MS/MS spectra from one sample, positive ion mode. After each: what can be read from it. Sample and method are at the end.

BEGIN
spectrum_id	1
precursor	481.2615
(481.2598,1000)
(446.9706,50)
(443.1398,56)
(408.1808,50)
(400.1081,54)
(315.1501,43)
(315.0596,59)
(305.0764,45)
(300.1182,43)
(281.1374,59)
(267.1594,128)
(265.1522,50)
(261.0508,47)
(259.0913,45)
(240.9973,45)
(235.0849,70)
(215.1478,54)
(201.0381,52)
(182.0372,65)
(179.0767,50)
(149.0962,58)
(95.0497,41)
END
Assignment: The ion is C20H42NaO11+. Another ion of the same compound would help confirm this. tR 2.5 min.

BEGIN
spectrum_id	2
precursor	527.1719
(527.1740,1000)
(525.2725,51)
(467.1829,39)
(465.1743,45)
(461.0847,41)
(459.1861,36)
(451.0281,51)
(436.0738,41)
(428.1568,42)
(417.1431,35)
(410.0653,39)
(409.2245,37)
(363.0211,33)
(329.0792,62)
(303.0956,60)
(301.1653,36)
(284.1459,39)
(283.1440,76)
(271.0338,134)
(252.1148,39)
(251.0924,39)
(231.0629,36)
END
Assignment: Ion formula probably C22H32NaO13+. A better scan would help confirm this. tR 2.2 min.

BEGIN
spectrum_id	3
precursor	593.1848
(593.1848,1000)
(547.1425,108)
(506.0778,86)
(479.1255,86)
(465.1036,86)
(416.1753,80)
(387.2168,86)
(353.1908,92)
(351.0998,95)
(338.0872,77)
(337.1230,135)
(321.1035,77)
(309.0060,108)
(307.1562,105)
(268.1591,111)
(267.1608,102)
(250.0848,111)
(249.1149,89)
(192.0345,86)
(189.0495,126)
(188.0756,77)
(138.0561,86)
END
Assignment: The ion is C26H34NaO14+. Another ion of the same compound would help confirm this. tR 2.5 min.

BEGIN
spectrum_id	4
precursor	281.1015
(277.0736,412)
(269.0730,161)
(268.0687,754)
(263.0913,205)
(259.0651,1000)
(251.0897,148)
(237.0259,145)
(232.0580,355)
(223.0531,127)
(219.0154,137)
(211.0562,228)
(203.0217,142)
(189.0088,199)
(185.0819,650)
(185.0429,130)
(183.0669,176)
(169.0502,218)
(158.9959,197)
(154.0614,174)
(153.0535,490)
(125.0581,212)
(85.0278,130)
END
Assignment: The ion is C14H17O6+. A better scan would help confirm this. Much of the strong signal is not assigned to this ion. tR 2.0 min.

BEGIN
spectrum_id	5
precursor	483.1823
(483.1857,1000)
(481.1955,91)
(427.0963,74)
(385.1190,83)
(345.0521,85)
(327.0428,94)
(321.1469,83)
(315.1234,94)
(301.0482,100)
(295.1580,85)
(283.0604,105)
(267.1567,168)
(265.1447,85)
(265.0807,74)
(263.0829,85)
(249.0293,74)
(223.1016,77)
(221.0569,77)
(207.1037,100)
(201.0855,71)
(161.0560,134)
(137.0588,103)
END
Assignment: Ion formula probably C21H32NaO11+. Another ion of the same compound would help confirm this. tR 2.4 min.

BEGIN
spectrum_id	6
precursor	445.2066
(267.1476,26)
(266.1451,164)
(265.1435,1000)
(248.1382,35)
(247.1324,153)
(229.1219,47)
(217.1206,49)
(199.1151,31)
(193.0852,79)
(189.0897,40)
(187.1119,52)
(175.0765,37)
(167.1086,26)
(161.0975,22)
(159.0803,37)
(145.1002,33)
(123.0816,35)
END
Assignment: [M+H]+ of C21H32O10; a weak lead is dihydrophaseic acid 4-O-glucoside, CC(C=CC1(O)C2(C)COC1(C)CC(OC1OC(CO)C(O)C(O)C1O)C2)=CC(=O)O or something close to it. Confidence 0.70. tR 2.4 min.
Peak formulas, by exact mass: 187.1119: C13H15O+ | 193.0852: C11H13O3+ | 229.1219: C15H17O2+ | 247.1324: C15H19O3+ | 265.1435: C15H21O4+
Candidates for C21H32O10 [M+H]+, with the chance of each: 70% dihydrophaseic acid 4-O-glucoside, CC(C=CC1(O)C2(C)COC1(C)CC(OC1OC(CO)C(O)C(O)C1O)C2)=CC(=O)O | 9% CC1C2(OC3OC(CO)C(O)C(O)C3O)CC34CC(=O)OC3(CC(O)C4C)C1(C)CO2 | 21% not listed

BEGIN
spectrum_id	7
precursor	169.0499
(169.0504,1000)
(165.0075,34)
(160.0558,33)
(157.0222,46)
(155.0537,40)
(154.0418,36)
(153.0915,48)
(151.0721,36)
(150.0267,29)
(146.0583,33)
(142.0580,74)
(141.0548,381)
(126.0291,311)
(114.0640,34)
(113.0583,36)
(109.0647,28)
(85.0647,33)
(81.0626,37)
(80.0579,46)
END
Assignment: The ion is C8H9O4+. A better scan would help confirm this. tR 1.6 min.

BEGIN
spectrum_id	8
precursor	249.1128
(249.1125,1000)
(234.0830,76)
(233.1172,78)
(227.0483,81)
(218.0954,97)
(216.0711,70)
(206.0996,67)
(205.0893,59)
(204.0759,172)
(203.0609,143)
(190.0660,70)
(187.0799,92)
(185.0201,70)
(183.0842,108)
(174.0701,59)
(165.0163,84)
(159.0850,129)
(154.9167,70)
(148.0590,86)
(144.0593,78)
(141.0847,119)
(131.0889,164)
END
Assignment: The ion is C14H17O4+. A better scan would help confirm this. tR 2.5 min.

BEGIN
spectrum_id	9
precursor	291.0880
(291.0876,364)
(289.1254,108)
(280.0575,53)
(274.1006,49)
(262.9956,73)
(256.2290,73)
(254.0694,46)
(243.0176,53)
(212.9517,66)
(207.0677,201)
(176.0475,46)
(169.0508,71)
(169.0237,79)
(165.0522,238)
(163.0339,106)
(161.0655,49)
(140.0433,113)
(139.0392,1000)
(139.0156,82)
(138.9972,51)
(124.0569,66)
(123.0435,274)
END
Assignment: Small ions: 139.0392 C7H7O3+. Formula: undetermined. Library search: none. tR 1.5 min.

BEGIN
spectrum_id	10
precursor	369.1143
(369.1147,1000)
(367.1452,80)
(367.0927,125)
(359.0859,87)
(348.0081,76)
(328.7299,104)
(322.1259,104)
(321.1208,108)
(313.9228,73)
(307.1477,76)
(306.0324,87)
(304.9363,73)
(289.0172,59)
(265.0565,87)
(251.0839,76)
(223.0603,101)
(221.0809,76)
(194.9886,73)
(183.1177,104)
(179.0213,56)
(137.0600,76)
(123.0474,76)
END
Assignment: Ion formula probably C15H22NaO9+. A better scan would help confirm this. tR 1.8 min.

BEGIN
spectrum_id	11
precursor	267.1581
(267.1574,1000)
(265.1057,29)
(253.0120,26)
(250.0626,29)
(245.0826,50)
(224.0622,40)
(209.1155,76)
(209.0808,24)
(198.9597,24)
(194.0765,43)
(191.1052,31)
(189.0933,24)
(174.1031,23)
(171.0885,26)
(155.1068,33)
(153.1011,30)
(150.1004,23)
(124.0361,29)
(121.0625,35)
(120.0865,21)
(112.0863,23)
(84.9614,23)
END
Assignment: Ion formula probably C15H23O4+. A better scan would help confirm this. tR 2.3 min.

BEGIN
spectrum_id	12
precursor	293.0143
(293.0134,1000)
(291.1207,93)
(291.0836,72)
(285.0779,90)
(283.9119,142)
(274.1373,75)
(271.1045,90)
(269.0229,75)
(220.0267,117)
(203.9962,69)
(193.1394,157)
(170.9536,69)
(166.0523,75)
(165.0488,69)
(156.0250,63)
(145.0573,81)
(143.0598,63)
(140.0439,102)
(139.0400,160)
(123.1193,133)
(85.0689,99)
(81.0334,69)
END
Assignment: Ion formula probably C9H10N4NaO2S2+. Another ion of the same compound would help confirm this. tR 2.2 min.

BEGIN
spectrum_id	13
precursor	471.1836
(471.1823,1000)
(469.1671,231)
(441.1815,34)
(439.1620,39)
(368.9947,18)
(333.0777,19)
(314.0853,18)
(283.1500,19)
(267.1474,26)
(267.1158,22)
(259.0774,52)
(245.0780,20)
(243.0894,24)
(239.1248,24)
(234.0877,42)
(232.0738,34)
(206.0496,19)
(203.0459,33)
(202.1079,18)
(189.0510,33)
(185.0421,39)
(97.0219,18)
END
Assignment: Ion formula probably C20H32NaO11+. Another ion of the same compound would help confirm this. tR 2.2 min.

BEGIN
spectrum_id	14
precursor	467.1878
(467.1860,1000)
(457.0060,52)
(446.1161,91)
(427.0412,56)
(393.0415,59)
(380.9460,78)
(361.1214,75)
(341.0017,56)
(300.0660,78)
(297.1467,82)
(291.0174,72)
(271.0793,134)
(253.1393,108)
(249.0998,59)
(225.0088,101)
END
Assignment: Ion formula probably C21H32NaO10+. Another ion of the same compound would help confirm this. tR 1.7 min.

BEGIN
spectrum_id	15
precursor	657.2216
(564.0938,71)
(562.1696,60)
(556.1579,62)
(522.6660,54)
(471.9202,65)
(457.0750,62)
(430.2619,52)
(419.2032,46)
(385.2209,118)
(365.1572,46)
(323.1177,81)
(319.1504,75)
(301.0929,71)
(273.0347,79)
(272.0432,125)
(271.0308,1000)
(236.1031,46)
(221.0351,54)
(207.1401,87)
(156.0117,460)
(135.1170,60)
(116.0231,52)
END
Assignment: Ion formula probably C32H38FN4O6S2+. Confidence 0.57. tR 2.2 min.
Peak formulas, by exact mass: 207.1401: C10H23O2S+ | 556.1579: C27H30N3O6S2+
Candidates for C32H37FN4O6S2 [M+H]+, with the chance of each: 9% CCCCN(CCCC)S(=O)(=O)c1ccc(C(=O)N(N=Cc2cc(OC)c(OC)c(OC)c2)c2nc3ccc(F)cc3s2)cc1 | 7% COc1cc(C=NN(C(=O)c2ccc(S(=O)(=O)N(CC(C)C)CC(C)C)cc2)c2nc3ccc(F)cc3s2)cc(OC)c1OC | 84% not listed

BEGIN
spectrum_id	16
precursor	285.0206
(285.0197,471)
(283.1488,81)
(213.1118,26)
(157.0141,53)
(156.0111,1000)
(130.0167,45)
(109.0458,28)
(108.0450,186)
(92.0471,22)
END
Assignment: Tentatively Sulfachloropyridazine, Nc1ccc(S(=O)(=O)Nc2ccc(Cl)nn2)cc1 (C10H9ClN4O2S, [M+H]+). Class: Benzene and substituted derivatives. A better scan would help confirm this. Confidence 0.54. tR 2.5 min.
Peak formulas, by exact mass: 108.0450: C6H6NO+ | 130.0167: C4H5ClN3+ | 156.0111: C6H6NO2S+ | 285.0197: C10H10ClN4O2S+ precursor
Candidates for C10H9ClN4O2S [M+H]+, with the chance of each: 54% Sulfachloropyridazine, Nc1ccc(S(=O)(=O)Nc2ccc(Cl)nn2)cc1 | 33% Sulfaclozine, Nc1ccc(S(=O)(=O)Nc2cncc(Cl)n2)cc1 | 3% sulfachlorpyrazine, Nc1ccc(S(=O)(=O)Nc2cnc(Cl)cn2)cc1 | 10% not listed

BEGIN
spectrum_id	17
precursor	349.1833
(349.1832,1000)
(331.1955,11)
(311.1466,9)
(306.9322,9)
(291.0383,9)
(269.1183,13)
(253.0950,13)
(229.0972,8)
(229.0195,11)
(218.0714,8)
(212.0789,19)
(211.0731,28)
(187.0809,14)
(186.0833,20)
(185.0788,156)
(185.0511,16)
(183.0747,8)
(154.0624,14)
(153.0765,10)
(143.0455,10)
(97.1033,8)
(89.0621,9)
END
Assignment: Tentatively heptaethylene glycol, OCCOCCOCCOCCOCCOCCOCCO (C14H30O8, [M+Na]+). Another ion of the same compound would help confirm this. Confidence 0.52. tR 2.0 min.
Peak formulas, by exact mass: 185.0788: C7H14NaO4+ | 349.1832: C14H30NaO8+ precursor

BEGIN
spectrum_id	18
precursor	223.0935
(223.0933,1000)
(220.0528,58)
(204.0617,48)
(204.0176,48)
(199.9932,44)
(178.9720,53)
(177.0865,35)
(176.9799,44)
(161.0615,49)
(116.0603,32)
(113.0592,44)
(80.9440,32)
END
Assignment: Ion formula probably C10H16NaO4+. A better scan would help confirm this. tR 1.4 min.

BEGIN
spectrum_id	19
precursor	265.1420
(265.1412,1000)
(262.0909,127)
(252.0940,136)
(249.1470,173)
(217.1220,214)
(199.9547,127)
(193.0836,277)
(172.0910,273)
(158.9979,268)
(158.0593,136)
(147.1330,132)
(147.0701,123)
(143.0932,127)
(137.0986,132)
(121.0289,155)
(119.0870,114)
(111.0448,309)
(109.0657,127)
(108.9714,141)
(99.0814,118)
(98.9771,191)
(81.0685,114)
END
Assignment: Formula: undetermined. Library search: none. tR 2.4 min.

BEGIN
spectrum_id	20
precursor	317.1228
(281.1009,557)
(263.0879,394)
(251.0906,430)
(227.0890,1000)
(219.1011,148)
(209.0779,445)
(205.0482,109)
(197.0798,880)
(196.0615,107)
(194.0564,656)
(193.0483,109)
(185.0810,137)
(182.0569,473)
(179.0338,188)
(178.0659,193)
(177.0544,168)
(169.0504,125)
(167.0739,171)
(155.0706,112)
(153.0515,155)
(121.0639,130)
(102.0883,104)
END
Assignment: The ion is C14H21O8+. May be an in-source fragment. Confidence 1.00. tR 2.0 min.
Peak formulas, by exact mass: 121.0639: C8H9O+ | 155.0706: C8H11O3+ | 182.0569: C9H10O4+• | 185.0810: C9H13O4+ | 194.0564: C10H10O4+• | 197.0798: C10H13O4+ | 219.1011: C13H15O3+ (CH6O5 lost) | 251.0906: C13H15O5+ (CH6O3 lost) | 281.1009: C14H17O6+ (2 H2O lost)

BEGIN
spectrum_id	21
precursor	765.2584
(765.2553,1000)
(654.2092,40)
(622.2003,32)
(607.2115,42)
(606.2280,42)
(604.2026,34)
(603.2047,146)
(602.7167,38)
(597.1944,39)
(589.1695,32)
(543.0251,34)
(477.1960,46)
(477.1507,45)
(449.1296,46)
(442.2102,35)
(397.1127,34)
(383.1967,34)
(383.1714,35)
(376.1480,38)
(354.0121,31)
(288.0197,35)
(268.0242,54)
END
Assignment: [M+Na]+ of C34H46O18; probably Eleutheroside E, COc1cc(C2OCC3C(c4cc(OC)c(OC5OC(CO)C(O)C(O)C5O)c(OC)c4)OCC23)cc(OC)c1OC1OC(CO)C(O)C(O)C1O or a near isomer. Confidence 0.80. tR 2.6 min.
Peak formulas, by exact mass: 376.1480: C18H25NaO7+• | 383.1967: C25H28NaO2+ | 397.1127: C18H21O10+ | 442.2102: C27H31NaO4+• | 449.1296: C18H25O13+ | 477.1507: C25H26NaO8+ | 477.1960: C21H33O12+ | 603.2047: C28H36NaO13+ | 654.2092: C28H39NaO16+• | 765.2553: C34H46NaO18+ precursor
Candidates for C34H46O18 [M+Na]+, with the chance of each: 80% Eleutheroside E, COc1cc(C2OCC3C(c4cc(OC)c(OC5OC(CO)C(O)C(O)C5O)c(OC)c4)OCC23)cc(OC)c1OC1OC(CO)C(O)C(O)C1O | 20% not listed

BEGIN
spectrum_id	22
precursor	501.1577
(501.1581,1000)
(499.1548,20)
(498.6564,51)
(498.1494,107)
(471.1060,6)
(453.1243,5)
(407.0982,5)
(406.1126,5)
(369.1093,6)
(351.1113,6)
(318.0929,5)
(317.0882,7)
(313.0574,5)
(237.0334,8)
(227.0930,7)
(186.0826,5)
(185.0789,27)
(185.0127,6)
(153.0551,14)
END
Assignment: Ion formula probably C20H30NaO13+. tR 2.0 min.
